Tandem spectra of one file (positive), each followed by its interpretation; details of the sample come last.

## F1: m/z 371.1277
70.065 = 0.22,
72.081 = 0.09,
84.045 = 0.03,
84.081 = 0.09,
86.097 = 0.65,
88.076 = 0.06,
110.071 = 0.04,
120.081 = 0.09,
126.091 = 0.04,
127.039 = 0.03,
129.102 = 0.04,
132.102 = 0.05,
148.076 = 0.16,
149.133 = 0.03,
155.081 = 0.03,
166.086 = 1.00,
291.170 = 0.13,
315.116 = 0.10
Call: Tentative composition C16H23N2O6S+. This ion alone may not settle the call. Confidence 0.83. It comes off at 183 s.
Peak assignments: m/z 70.065 C4H8N+ | m/z 72.081 C4H10N+ | m/z 84.081 C5H10N+ | m/z 86.097 C5H12N+ | m/z 88.076 C4H10NO+ | m/z 120.081 C8H10N+ | m/z 129.102 C6H13N2O+ | m/z 132.102 C6H14NO2+ | m/z 148.076 C9H10NO+ | m/z 166.086 C9H12NO2+ | m/z 291.170 C16H23N2O3+ (loss of SO3)

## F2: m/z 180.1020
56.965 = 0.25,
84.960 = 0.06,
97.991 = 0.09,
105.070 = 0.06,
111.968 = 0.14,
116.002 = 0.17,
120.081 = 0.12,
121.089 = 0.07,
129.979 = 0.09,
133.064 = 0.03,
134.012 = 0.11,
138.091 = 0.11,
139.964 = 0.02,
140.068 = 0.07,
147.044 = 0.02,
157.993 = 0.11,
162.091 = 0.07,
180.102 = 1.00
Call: Composition C10H14NO2+; not identified further. May be an in-source fragment. It comes off at 184 s.

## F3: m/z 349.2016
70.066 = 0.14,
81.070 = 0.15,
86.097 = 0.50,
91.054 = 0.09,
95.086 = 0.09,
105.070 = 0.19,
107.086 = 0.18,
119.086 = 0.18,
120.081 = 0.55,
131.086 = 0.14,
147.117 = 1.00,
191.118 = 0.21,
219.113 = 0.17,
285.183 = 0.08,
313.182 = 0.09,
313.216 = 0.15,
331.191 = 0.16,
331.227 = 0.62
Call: Neutral losses: H2O to 331.191. Small ions: 147.117 C11H15+, 131.086 C10H11+, 120.081 C8H10N+, 119.086 C9H11+, 107.086 C8H11+, 105.070 C8H9+, 95.086 C7H11+, 91.054 C7H7+, 86.097 C5H12N+, 81.070 C6H9+, 70.066 C4H8N+. It comes off at 184 s.

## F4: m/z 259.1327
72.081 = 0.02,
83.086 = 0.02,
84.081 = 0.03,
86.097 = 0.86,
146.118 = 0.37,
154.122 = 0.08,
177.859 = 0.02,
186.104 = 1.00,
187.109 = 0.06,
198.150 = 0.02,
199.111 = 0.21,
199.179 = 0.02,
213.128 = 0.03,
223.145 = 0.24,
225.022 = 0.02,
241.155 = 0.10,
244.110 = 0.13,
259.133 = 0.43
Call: Neutral losses: C2H4O2 to 199.111. Small ions: 86.097 C5H12N+. It comes off at 184 s.

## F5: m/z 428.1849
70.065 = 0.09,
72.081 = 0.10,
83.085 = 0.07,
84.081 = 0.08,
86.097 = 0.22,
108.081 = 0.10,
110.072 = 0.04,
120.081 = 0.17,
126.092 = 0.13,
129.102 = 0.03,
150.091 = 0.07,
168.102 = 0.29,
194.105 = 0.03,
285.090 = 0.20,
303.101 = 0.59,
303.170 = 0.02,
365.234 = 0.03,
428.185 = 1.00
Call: Small ions: 150.091 C9H12NO+, 126.092 C7H12NO+, 120.081 C8H10N+, 108.081 C7H10N+, 86.097 C5H12N+, 84.081 C5H10N+, 83.085 C6H11+, 72.081 C4H10N+, 70.065 C4H8N+. Ranked ion formulas (unconfirmed): C19H30N3O6S+ (score 0.26, explains 97%). It comes off at 184 s.

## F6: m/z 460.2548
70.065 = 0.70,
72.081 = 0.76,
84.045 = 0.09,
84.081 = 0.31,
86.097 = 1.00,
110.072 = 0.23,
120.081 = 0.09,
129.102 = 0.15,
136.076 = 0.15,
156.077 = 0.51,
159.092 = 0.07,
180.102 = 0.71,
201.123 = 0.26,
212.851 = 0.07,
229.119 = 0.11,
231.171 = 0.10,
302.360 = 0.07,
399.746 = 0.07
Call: Small ions: 159.092 C10H11N2+, 136.076 C8H10NO+, 120.081 C8H10N+, 86.097 C5H12N+, 84.081 C5H10N+, 84.045 C4H6NO+, 72.081 C4H10N+, 70.065 C4H8N+. Ranked ion formulas (unconfirmed): C23H34N5O5+ (score 0.10, explains 86%). It comes off at 185 s.

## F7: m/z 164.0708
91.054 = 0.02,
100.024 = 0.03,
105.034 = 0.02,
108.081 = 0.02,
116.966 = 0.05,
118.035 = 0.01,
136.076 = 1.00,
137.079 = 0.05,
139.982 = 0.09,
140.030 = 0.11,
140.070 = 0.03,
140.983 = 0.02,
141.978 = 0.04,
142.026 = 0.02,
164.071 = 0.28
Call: Tentative composition C9H10NO2+. This spectrum alone may not be enough to confirm it. Confidence 0.81. It comes off at 185 s.
Peak assignments: m/z 136.076 C8H10NO+ (loss of CO) | m/z 164.071 C9H10NO2+ precursor

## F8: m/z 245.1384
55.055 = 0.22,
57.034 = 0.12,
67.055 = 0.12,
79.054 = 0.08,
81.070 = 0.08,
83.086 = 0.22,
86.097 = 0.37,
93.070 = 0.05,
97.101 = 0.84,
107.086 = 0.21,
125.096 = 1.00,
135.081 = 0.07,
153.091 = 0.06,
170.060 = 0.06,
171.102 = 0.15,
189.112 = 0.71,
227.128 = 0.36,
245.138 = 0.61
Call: Neutral losses: H2O to 227.128, C6H10O5 to 83.086. Small ions: 171.102 C9H15O3+, 125.096 C8H13O+, 107.086 C8H11+, 97.101 C7H13+, 93.070 C7H9+, 86.097 C5H12N+, 83.086 C6H11+, 81.070 C6H9+, 79.054 C6H7+, 67.055 C5H7+, 57.034 C3H5O+, 55.055 C4H7+. It comes off at 186 s.

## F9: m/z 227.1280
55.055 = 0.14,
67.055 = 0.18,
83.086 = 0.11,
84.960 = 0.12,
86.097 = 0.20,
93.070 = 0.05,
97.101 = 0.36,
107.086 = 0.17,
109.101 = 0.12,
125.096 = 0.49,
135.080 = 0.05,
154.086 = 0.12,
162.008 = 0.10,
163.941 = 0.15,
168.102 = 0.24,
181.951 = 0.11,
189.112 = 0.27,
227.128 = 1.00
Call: Small ions: 125.096 C8H13O+, 109.101 C8H13+, 107.086 C8H11+, 97.101 C7H13+, 93.070 C7H9+, 86.097 C5H12N+, 83.086 C6H11+, 67.055 C5H7+, 55.055 C4H7+. It comes off at 186 s.

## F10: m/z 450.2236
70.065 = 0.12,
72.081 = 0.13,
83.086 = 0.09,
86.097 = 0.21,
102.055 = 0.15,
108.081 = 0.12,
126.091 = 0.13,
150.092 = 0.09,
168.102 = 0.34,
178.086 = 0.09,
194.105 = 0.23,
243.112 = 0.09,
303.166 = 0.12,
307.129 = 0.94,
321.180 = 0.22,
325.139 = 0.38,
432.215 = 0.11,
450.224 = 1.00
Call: Neutral losses: H2O to 432.215, C5H7NO3 to 321.180. Ranked ion formulas (unconfirmed): C22H32N3O7+ (score 0.73, explains 96%). The first would be C22H31N3O7 as [M+H]+. If C22H32N3O7+: fragment formulas: 432.215 C22H30N3O6+, 325.139 C15H21N2O6+, 321.180 C17H25N2O4+, 307.129 C15H19N2O5+, 243.112 C14H15N2O2+, 178.086 C10H12NO2+, 168.102 C9H14NO2+, 150.092 C9H12NO+, 126.091 C7H12NO+, 108.081 C7H10N+, 102.055 C4H8NO2+, 86.097 C5H12N+, 83.086 C6H11+, 72.081 C4H10N+, 70.065 C4H8N+. It comes off at 187 s.

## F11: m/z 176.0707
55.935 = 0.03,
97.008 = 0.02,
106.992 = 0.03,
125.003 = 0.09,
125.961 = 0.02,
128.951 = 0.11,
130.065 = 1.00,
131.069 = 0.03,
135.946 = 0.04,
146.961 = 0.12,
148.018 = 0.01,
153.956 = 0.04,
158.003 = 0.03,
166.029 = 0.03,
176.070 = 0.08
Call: Likely Indole-3-acetic acid, O=C(O)Cc1c[nH]c2ccccc12 (C10H9NO2, [M+H]+). Class: Indoles and derivatives. Confidence 0.80. It comes off at 188 s.
Peak assignments: m/z 130.065 C9H8N+ indolylmethyl (quinolinium) | m/z 176.070 C10H10NO2+ precursor
Chance of each structure for C10H9NO2 [M+H]+: Indole-3-acetic acid, O=C(O)Cc1c[nH]c2ccccc12 (80%) | not listed (20%)

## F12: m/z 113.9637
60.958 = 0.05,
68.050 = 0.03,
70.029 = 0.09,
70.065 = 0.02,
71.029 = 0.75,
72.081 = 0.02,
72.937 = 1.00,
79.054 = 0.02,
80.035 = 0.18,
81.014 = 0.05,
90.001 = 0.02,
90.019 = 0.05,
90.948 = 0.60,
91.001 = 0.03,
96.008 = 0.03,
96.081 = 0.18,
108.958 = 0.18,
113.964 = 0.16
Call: Likely iron adduct ion: FeC2H4NO+. Confidence 0.97. It comes off at 189 s.

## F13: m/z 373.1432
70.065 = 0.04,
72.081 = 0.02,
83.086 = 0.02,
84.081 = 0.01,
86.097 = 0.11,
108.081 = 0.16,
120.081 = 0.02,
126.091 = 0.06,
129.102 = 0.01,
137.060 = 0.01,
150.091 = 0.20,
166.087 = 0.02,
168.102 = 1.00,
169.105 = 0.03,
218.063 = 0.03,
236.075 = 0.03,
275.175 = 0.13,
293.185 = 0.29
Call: Neutral losses: SO3 to 293.185. Ranked ion formulas (unconfirmed): C16H25N2O6S+ (score 0.52, explains 96%). The first would be C16H24N2O6S as [M+H]+. If C16H25N2O6S+: fragments: 293.185 C16H25N2O3+, 275.175 C16H23N2O2+, 168.102 C9H14NO2+, 150.091 C9H12NO+, 126.091 C7H12NO+, 108.081 C7H10N+, 86.097 C5H12N+. It comes off at 189 s.

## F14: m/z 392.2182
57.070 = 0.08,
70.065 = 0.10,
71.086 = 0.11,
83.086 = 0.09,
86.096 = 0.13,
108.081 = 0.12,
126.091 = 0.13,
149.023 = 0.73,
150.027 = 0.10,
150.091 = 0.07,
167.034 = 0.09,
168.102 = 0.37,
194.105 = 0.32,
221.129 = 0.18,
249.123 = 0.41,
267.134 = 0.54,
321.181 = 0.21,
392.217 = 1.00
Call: Tentative composition C20H30N3O5+. Confidence 0.54. It comes off at 189 s.
Peak assignments: m/z 57.070 C4H9+ | m/z 70.065 C4H8N+ | m/z 71.086 C5H11+ | m/z 83.086 C6H11+ | m/z 86.096 C5H12N+ | m/z 108.081 C7H10N+ | m/z 126.091 C7H12NO+ | m/z 149.023 C8H5O3+ | m/z 150.091 C9H12NO+ | m/z 167.034 C8H7O4+ | m/z 168.102 C9H14NO2+ | m/z 194.105 C10H14N2O2+• | m/z 221.129 C12H17N2O2+ | m/z 249.123 C13H17N2O3+ | m/z 267.134 C13H19N2O4+ | m/z 321.181 C17H25N2O4+ (loss of C3H5NO) | m/z 392.217 C20H30N3O5+ precursor

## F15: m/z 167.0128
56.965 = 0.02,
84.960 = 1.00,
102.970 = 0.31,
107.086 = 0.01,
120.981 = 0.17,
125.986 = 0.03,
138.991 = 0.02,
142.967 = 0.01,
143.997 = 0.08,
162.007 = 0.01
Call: Likely inorganic or metal-containing ion. Confidence 0.80. It comes off at 190 s.

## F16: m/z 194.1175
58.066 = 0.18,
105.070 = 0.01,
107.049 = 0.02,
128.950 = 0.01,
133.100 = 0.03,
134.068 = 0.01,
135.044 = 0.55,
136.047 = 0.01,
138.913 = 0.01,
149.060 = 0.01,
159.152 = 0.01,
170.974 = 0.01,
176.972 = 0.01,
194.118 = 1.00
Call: Tentatively (4-carboxyphenyl)methyl-trimethylazanium, C[N+](C)(C)Cc1ccc(C(=O)O)cc1 (C11H16NO2, [M]+). Confidence 0.57. It comes off at 190 s.
Peak assignments: m/z 58.066 C3H8N+ | m/z 133.100 C10H13+ (loss of CH3NO2) | m/z 135.044 C8H7O2+ (loss of C3H9N) | m/z 194.118 C11H16NO2+ precursor
Chance of each structure for C11H16NO2 [M]+: (4-carboxyphenyl)methyl-trimethylazanium, C[N+](C)(C)Cc1ccc(C(=O)O)cc1 (57%) | (3-carboxyphenyl)methyl-trimethylazanium, C[N+](C)(C)Cc1cccc(C(=O)O)c1 (6%) | not listed (37%)

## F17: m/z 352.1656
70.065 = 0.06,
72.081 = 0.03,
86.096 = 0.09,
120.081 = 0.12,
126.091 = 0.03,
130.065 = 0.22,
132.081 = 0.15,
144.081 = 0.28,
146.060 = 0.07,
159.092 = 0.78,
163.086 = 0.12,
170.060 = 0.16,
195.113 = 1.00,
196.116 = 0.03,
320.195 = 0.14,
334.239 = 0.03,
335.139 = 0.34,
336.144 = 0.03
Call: Likely Trp-Phe, NC(Cc1c[nH]c2ccccc12)C(=O)NC(Cc1ccccc1)C(=O)O or a close isomer (C20H21N3O3, [M+H]+). Class: Carboxylic acids and derivatives. Confidence 0.87. It comes off at 190 s.
Peak assignments: m/z 70.065 C4H8N+ | m/z 86.096 C5H12N+ | m/z 120.081 C8H10N+ | m/z 130.065 C9H8N+ | m/z 132.081 C9H10N+ | m/z 144.081 C10H10N+ | m/z 146.060 C9H8NO+ | m/z 159.092 C10H11N2+ | m/z 163.086 C9H11N2O+ | m/z 170.060 C11H8NO+ | m/z 195.113 C10H15N2O2+ | m/z 335.139 C20H19N2O3+ (loss of NH3)
Chance of each structure for C20H21N3O3 [M+H]+: Trp-Phe, NC(Cc1c[nH]c2ccccc12)C(=O)NC(Cc1ccccc1)C(=O)O (87%) | not listed (13%)

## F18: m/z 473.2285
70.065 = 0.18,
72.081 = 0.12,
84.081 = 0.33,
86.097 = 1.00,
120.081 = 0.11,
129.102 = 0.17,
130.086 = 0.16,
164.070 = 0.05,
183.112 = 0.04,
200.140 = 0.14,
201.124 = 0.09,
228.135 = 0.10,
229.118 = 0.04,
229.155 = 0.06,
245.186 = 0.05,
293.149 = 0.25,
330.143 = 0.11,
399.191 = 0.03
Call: Ranked ion formulas (unconfirmed): C25H33N2O7+ (score 0.58, explains 92%). If C25H33N2O7+: fragments: 293.149 C15H21N2O4+, 245.186 C12H25N2O3+, 229.155 C11H21N2O3+, 201.124 C9H17N2O3+, 164.070 C9H10NO2+, 130.086 C6H12NO2+, 129.102 C6H13N2O+, 120.081 C8H10N+, 86.097 C5H12N+, 84.081 C5H10N+, 72.081 C4H10N+, 70.065 C4H8N+. It comes off at 191 s.

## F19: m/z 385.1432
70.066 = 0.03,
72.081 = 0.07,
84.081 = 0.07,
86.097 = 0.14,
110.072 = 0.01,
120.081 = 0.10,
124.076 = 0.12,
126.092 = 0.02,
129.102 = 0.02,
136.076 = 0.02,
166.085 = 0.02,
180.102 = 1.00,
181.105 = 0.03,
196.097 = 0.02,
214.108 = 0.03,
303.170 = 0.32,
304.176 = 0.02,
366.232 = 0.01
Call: Small ions: 120.081 C8H10N+, 86.097 C5H12N+, 84.081 C5H10N+, 72.081 C4H10N+. Ranked ion formulas (unconfirmed): C17H25N2O6S+ (score 0.29, explains 90%). It comes off at 192 s.

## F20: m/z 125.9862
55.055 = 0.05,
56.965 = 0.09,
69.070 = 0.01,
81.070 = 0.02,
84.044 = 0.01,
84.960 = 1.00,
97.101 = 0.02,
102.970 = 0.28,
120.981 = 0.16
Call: Likely calcium adduct ion: CaC3H4NO2+. Confidence 0.65. It comes off at 192 s.

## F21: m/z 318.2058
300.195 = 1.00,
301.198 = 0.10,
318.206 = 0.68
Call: Composition C19H28NO3+; not identified further. This scan alone may not settle the call. Confidence 0.96. It comes off at 192 s.
Peak assignments: m/z 300.195 C19H26NO2+ (loss of H2O) | m/z 318.206 C19H28NO3+ precursor

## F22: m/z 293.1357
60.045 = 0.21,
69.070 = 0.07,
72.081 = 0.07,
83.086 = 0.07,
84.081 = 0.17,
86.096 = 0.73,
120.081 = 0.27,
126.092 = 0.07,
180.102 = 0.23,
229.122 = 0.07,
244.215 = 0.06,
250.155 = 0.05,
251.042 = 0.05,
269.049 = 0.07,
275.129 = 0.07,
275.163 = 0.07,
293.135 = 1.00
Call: Small ions: 126.092 C7H12NO+, 120.081 C8H10N+, 86.096 C5H12N+, 84.081 C5H10N+, 83.086 C6H11+, 72.081 C4H10N+, 69.070 C5H9+, 60.045 C2H6NO+. Ranked ion formulas (unconfirmed): C11H21N2O7+ (score 0.17, explains 69%). It comes off at 193 s.

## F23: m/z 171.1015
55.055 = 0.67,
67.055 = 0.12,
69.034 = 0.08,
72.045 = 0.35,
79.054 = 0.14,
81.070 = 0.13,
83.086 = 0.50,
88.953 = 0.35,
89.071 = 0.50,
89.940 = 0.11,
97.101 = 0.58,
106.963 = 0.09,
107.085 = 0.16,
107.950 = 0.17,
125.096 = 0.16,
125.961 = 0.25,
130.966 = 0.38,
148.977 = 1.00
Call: Composition C9H15O3+; not identified further. This scan alone may not settle the call. It comes off at 194 s.

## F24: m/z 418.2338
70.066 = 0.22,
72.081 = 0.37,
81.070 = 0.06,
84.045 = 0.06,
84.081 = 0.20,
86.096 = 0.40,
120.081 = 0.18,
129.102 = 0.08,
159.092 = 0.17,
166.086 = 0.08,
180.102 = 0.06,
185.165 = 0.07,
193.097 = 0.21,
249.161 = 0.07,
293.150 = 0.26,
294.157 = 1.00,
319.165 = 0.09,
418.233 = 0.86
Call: Small ions: 159.092 C10H11N2+, 120.081 C8H10N+, 86.096 C5H12N+, 84.081 C5H10N+, 84.045 C4H6NO+, 81.070 C6H9+, 72.081 C4H10N+, 70.066 C4H8N+. Ranked ion formulas (unconfirmed): C22H32N3O5+ (score 0.36, explains 94%). It comes off at 194 s.

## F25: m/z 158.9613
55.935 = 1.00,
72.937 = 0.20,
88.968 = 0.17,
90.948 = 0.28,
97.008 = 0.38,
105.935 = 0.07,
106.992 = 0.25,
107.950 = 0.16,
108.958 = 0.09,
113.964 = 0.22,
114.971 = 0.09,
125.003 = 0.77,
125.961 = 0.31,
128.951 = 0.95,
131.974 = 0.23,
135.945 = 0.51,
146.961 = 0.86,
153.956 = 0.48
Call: Likely inorganic or metal-containing ion. Confidence 0.80. It comes off at 195 s.

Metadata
Organism or sample type: Rattus norvegicus
MS platform: maXis
Preparation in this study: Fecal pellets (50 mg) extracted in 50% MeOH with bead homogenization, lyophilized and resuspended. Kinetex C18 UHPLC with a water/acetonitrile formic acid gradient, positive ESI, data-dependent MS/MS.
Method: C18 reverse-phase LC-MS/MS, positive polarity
Material: feces
Data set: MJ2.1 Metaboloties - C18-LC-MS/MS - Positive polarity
